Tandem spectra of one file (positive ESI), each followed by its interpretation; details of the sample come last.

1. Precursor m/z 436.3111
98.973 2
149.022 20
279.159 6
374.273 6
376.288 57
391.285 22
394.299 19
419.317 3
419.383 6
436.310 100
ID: Neutral losses: C2H2O to 394.299, CH3NO to 391.285, C2H4O2 to 376.288. Ranked ion formulas (unconfirmed): C22H46NO5S+ 0.54. Assuming C22H46NO5S+: main product ions: 394.299 C20H44NO4S+, 391.285 C21H43O4S+, 376.288 C20H42NO3S+, 374.273 C20H40NO3S+, 279.159 C13H27O4S+. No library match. Retention time: 4.6 min.

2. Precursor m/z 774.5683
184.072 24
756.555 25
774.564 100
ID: Likely the lipid PC 34:2;O (C42H80NO9P, [M+H]+). Confidence 0.74. Retention time: 4.6 min.
Peak assignments: 774.564 = precursor | 756.555 = C42H79NO8P+ (H2O lost) | 184.072 = C5H15NO4P+

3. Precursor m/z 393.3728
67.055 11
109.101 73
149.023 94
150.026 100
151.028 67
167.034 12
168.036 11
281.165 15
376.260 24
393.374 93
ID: Ion formula C26H49O2+; adduct and structure open. This ion alone may not settle the call. Retention time: 4.6 min.

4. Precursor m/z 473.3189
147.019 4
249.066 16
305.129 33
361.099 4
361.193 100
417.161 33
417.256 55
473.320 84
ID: Ion formula probably C29H46O3P+. Class: Benzene and substituted derivatives. Confidence 0.72. Retention time: 4.7 min.
Possible structures for C29H45O3P [M+H]+ (probability): CC(C)(C)c1ccc(OP(C)(=O)Oc2ccc(C(C)(C)C)cc2C(C)(C)C)c(C(C)(C)C)c1 (0.30) | bis(2,4-ditert-butylphenyl) methyl phosphite, COP(Oc1ccc(C(C)(C)C)cc1C(C)(C)C)Oc1ccc(C(C)(C)C)cc1C(C)(C)C (0.11) | Cc1cc(C(C)(C)C)c(OP(O)Oc2ccc(C(C)(C)C)cc2C(C)(C)C)c(C(C)(C)C)c1 (0.04) | Cc1cc(C(C)(C)C)cc(C(C)(C)C)c1OP(O)Oc1ccc(C(C)(C)C)cc1C(C)(C)C (0.03) | none of these (0.52)
Peak assignments: 473.320 = precursor | 417.256 = C25H38O3P+ (C4H8 lost) | 361.193 = C21H30O3P+ (C8H16 lost) | 305.129 = C17H22O3P+ (C12H24 lost) | 249.066 = C13H14O3P+

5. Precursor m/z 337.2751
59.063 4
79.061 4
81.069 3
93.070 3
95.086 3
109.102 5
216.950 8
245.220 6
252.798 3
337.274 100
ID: Ion formula probably C21H37O3+. Retention time: 4.7 min.

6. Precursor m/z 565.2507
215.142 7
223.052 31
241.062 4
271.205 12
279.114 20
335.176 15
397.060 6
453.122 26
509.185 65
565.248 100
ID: Ion formula probably C29H43O7P2+. Confidence 0.58. Retention time: 4.7 min.
Peak assignments: 565.248 = precursor | 509.185 = C25H35O7P2+ (C4H8 lost) | 453.122 = C21H27O7P2+ (C8H16 lost) | 397.060 = C17H19O7P2+ (C12H24 lost) | 271.205 = C19H27O+ | 215.142 = C15H19O+

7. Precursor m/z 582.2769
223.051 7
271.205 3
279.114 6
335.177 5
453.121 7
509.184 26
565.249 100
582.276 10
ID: Ion formula probably C29H46NO7P2+. Confidence 0.59. Retention time: 4.7 min.
Peak assignments: 582.276 = precursor | 565.249 = C29H43O7P2+ (NH3 lost) | 509.184 = C25H35O7P2+ (C4H11N lost) | 453.121 = C21H27O7P2+ (C8H19N lost) | 223.051 = C11H12O3P+

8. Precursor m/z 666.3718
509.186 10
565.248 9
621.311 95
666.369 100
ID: Neutral losses: C2H7N to 621.311. Ranked ion formulas (unconfirmed): C31H56NO14+ 0.23. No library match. Retention time: 4.7 min.

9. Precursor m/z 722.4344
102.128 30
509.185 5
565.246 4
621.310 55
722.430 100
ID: By mass alone: 102.128 C6H16N+. Ranked ion formulas (unconfirmed): C35H64NO14+ 0.17. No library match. Retention time: 4.7 min.

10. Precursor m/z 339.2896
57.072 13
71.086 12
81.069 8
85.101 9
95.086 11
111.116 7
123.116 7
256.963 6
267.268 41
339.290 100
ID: Ion formula probably C21H39O3+. Confidence 0.75. Retention time: 4.8 min.
Possible structures for C21H40O4 [M+H-H2O]+ (probability): (3-hydroxy-2-oxopropyl) octadecanoate, CCCCCCCCCCCCCCCCCC(=O)OCC(=O)CO (0.07) | 2-hydroxypropanoyl octadecanoate, CCCCCCCCCCCCCCCCCC(=O)OC(=O)C(C)O (0.03) | none of these (0.90)
Peak assignments: 339.290 = precursor | 267.268 = C18H35O+ (C3H4O2 lost) | 123.116 = C9H15+ | 111.116 = C8H15+ | 95.086 = C7H11+ | 85.101 = C6H13+ | 81.069 = C6H9+ | 71.086 = C5H11+

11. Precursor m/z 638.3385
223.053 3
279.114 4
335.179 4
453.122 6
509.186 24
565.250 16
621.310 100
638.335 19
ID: Ion formula probably C33H54NO7P2+. Confidence 0.59. Retention time: 4.9 min.
Possible structures for C33H50O7P2 [M+NH4]+ (probability): CC(C)(C)c1ccc(OP2OCC3(CO2)COP(=O)(Oc2ccc(C(C)(C)C)cc2C(C)(C)C)OC3)c(C(C)(C)C)c1 (0.39) | none of these (0.61)
Peak assignments: 638.335 = precursor | 621.310 = C33H51O7P2+ (NH3 lost) | 565.250 = C29H43O7P2+ (C4H11N lost) | 509.186 = C25H35O7P2+ (C8H19N lost) | 453.122 = C21H27O7P2+ (C12H27N lost)

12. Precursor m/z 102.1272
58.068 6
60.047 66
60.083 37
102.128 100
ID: Ion formula probably C6H16N+. Retention time: 4.9 min.

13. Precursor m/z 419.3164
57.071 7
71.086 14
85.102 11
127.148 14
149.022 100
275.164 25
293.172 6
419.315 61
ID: [M+H]+ of C26H42O4; probably Diisononyl phthalate, CC(C)CCCCCCOC(=O)c1ccccc1C(=O)OCCCCCCC(C)C or a near isomer. Confidence 0.76. Retention time: 5.0 min.
Possible structures for C26H42O4 [M+H]+ (probability): Diisononyl phthalate, CC(C)CCCCCCOC(=O)c1ccccc1C(=O)OCCCCCCC(C)C (0.76) | Bis(3,5,5-trimethylhexyl) phthalate, CC(CCOC(=O)c1ccccc1C(=O)OCCC(C)CC(C)(C)C)CC(C)(C)C (0.08) | none of these (0.16)
Peak assignments: 419.315 = precursor | 293.172 = C17H25O4+ (C9H18 lost) | 275.164 = C17H23O3+ (C9H20O lost) | 149.022 = C8H5O3+ | 127.148 = C9H19+ | 85.102 = C6H13+ | 71.086 = C5H11+ | 57.071 = C4H9+

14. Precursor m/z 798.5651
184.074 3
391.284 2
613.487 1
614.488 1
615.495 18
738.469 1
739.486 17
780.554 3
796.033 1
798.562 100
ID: Likely the lipid PC 34:1;O (C42H82NO9P, [M+Na]+). Confidence 0.82. Retention time: 5.0 min.
Peak assignments: 798.562 = precursor | 780.554 = C42H80NNaO8P+ (H2O lost) | 739.486 = C39H73NaO9P+ (C3H9N lost)

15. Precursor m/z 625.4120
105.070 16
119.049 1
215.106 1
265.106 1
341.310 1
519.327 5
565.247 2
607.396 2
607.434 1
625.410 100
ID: Neutral losses: H2O to 607.396. By mass alone: 105.070 C8H9+. Ranked ion formulas (unconfirmed): C38H57O7+ 0.24. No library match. Retention time: 5.0 min.

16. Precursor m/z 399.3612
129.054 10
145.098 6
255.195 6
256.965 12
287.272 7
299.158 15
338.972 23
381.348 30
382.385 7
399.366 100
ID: Neutral losses: H2O to 381.348. No confident formula. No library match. Retention time: 5.0 min.

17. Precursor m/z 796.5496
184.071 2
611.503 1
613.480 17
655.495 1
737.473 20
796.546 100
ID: Likely the lipid PC 34:2;O (C42H80NO9P, [M+Na]+). This scan alone may not settle the call. Confidence 0.83. Retention time: 5.0 min.
Peak assignments: 796.546 = precursor | 737.473 = C39H71NaO9P+ (C3H9N lost)

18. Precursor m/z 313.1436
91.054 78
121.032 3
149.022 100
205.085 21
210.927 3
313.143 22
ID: [M+H]+ of C19H20O4; probably Benzyl butyl phthalate, CCCCOC(=O)c1ccccc1C(=O)OCc1ccccc1 or a near isomer. Confidence 0.81. Retention time: 5.1 min.
Possible structures for C19H20O4 [M+H]+ (probability): Benzyl butyl phthalate, CCCCOC(=O)c1ccccc1C(=O)OCc1ccccc1 (0.45) | none of these (0.55)
Peak assignments: 313.143 = precursor | 205.085 = C12H13O3+ (C7H8O lost) | 149.022 = C8H5O3+ (C11H16O lost) | 91.054 = C7H7+

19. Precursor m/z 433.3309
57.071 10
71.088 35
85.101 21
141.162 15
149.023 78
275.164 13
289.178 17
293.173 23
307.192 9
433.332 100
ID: Likely formula C27H44O4 ([M+H]+, ion C27H45O4+). Confidence 1.00. Retention time: 5.1 min.
Possible structures for C27H44O4 [M+H]+ (probability): 2-O-decyl 1-O-nonyl benzene-1,2-dicarboxylate, CCCCCCCCCCOC(=O)c1ccccc1C(=O)OCCCCCCCCC (0.30) | CC(C)CCCCCCCOC(=O)c1ccccc1C(=O)OCCCCCCC(C)C (0.03) | CC(CCCOC(=O)c1ccccc1C(=O)OCCC(C)CC(C)(C)C)CC(C)(C)C (in silico) (0.03) | none of these (0.64)
Peak assignments: 433.332 = precursor | 307.192 = C18H27O4+ (C9H18 lost) | 293.173 = C17H25O4+ (C10H20 lost) | 289.178 = C18H25O3+ (C9H20O lost) | 275.164 = C17H23O3+ (C10H22O lost) | 149.023 = C8H5O3+ | 141.162 = C10H21+ | 85.101 = C6H13+ | 57.071 = C4H9+

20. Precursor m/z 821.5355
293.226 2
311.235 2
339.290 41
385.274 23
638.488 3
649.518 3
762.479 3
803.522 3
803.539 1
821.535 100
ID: Ion formula probably C46H78O10P+. Retention time: 5.1 min.
Peak assignments: 821.535 = precursor | 803.522 = C46H76O9P+ (H2O lost) | 339.290 = C21H39O3+ | 293.226 = C22H29+

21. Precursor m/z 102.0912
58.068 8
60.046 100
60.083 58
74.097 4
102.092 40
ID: Ion formula probably C5H12NO+. Retention time: 5.3 min.

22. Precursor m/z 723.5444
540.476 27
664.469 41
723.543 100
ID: Tentatively the lipid SM 34:2;O2 (C39H77N2O6P, [M+Na]+). Confidence 0.55. Retention time: 5.3 min.
Peak assignments: 723.543 = precursor | 664.469 = C36H68NNaO6P+ (C3H9N lost)

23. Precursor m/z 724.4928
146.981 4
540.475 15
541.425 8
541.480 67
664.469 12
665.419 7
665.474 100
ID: Ion formula probably C38H72NNaO8P+. Confidence 0.69. Retention time: 5.3 min.
Peak assignments: 665.419 = C35H63NaO8P+ (C3H9N lost) | 541.480 = C33H65O5+ (C5H7NNaO3P lost)

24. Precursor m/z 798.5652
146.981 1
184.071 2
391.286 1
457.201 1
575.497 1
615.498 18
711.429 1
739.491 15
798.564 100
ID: Likely the lipid PC 34:1;O (C42H82NO9P, [M+Na]+). Confidence 0.81. Retention time: 5.3 min.
Peak assignments: 798.564 = precursor | 739.491 = C39H73NaO9P+ (C3H9N lost)

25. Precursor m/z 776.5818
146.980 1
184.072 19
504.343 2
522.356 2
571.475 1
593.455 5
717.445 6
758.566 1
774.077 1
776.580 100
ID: Tentatively the lipid PC 34:1;O (C42H82NO9P, [M+H]+). Confidence 0.62. Retention time: 5.3 min.
Peak assignments: 776.580 = precursor | 758.566 = C42H81NO8P+ (H2O lost) | 522.356 = C26H53NO7P+ | 504.343 = C26H51NO6P+ | 184.072 = C5H15NO4P+

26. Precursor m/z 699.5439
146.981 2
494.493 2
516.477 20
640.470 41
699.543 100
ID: Likely formula C37H77N2O6P ([M+Na]+, ion C37H77N2NaO6P+). Confidence 0.96. Retention time: 5.4 min.
Peak assignments: 699.543 = precursor | 640.470 = C34H68NNaO6P+ (C3H9N lost) | 494.493 = C32H64NO2+

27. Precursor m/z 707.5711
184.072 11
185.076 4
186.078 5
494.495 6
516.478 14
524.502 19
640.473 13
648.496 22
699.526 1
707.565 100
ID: Tentatively the lipid SM 33:0;O3 (C38H79N2O7P, [M+H]+). Confidence 0.59. Retention time: 5.4 min.
Peak assignments: 707.565 = precursor | 648.496 = C35H71NO7P+ (C3H9N lost) | 524.502 = C33H66NO3+ (C5H14NO4P lost) | 184.072 = C5H15NO4P+

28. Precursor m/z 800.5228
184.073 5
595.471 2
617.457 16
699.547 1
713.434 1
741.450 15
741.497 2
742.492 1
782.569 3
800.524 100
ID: Tentatively the lipid PC 36:6 (C44H76NO8P, [M+Na]+). Confidence 0.59. Retention time: 5.4 min.
Peak assignments: 800.524 = precursor | 741.450 = C41H67NaO8P+ (C3H9N lost)

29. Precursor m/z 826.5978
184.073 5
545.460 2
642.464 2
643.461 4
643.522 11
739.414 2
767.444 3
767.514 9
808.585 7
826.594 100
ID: Tentatively the lipid PC 38:4;O (C46H84NO9P, [M+H]+). This ion alone may not settle the call. Confidence 0.68. Retention time: 5.4 min.
Peak assignments: 826.594 = precursor | 808.585 = C46H83NO8P+ (H2O lost) | 767.514 = C43H76O9P+ (C3H9N lost) | 642.464 = C32H69NO9P+ (C14H16 lost) | 184.073 = C5H15NO4P+

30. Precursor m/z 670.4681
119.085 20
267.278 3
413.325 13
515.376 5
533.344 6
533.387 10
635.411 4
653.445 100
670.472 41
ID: Likely formula C40H60O7 ([M+NH4]+, ion C40H64NO7+). Confidence 0.79. Retention time: 5.4 min.
Possible structures for C40H60O7 [M+NH4]+ (probability): CCCCCCCCCCCCCCCCCC(=O)OCC(O)C1OC(c2ccc(C)cc2)OC2COC(c3ccc(C)cc3)OC21 (0.30) | CCCCCCCCCCCCCCCCCC(=O)OCC(O)C1OC(c2ccc(C)c(C)c2)OC2COC(c3ccccc3)OC21 (in silico) (0.03) | CCCCCCCCCCCCCCCC(=O)OCC(O)C1OC(c2ccc(CC)cc2)OC2COC(c3ccc(CC)cc3)OC21 (in silico) (0.03) | none of these (0.64)
Peak assignments: 670.472 = precursor | 653.445 = C40H61O7+ (NH3 lost) | 533.344 = C31H49O7+ (C9H15N lost) | 515.376 = C32H51O5+ (C8H13NO2 lost) | 413.325 = C24H45O5+ | 119.085 = C9H11+

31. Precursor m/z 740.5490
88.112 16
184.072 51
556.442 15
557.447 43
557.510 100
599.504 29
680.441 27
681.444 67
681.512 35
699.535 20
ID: By mass alone: 88.112 C5H14N+. No confident formula. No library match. Retention time: 5.4 min.

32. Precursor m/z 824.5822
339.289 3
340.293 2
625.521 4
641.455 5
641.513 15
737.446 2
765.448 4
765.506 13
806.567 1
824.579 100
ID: Tentatively the lipid PC 36:2;O (C44H84NO9P, [M+Na]+). Confidence 0.68. Retention time: 5.4 min.
Peak assignments: 824.579 = precursor | 806.567 = C44H82NNaO8P+ (H2O lost) | 765.506 = C41H75NaO9P+ (C3H9N lost) | 625.521 = C41H69O4+ (C3H15NNaO5P lost) | 340.293 = C22H39NNa+

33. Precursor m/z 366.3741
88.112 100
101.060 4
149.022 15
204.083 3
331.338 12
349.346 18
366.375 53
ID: [M+H]+ of C24H47NO; a weak lead is N-pentylnonadec-9-enamide, CCCCCCCCCC=CCCCCCCCC(=O)NCCCCC or something close to it. Confidence 0.51. Retention time: 5.5 min.
Possible structures for C24H47NO [M+H]+ (probability): N-pentylnonadec-9-enamide, CCCCCCCCCC=CCCCCCCCC(=O)NCCCCC (0.15) | none of these (0.85)
Peak assignments: 366.375 = precursor | 349.346 = C24H45O+ (NH3 lost) | 331.338 = C24H43+ (H2O + NH3 lost) | 88.112 = C5H14N+

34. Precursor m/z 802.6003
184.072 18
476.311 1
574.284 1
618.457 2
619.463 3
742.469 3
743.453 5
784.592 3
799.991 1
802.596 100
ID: Ion formula probably C44H85NO9P+. Confidence 0.64. Retention time: 5.5 min.
Peak assignments: 802.596 = precursor | 476.311 = C24H47NO6P+ | 184.072 = C5H15NO4P+

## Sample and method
Run type: pooled QC
Method: QTOF positive mode
Dataset: Metabolomics Workbench ST000685 - GNPS - Lipidomics analysis for human liver cell lines
Tags: Metabolomics Workbench, ST000685, MS analysis
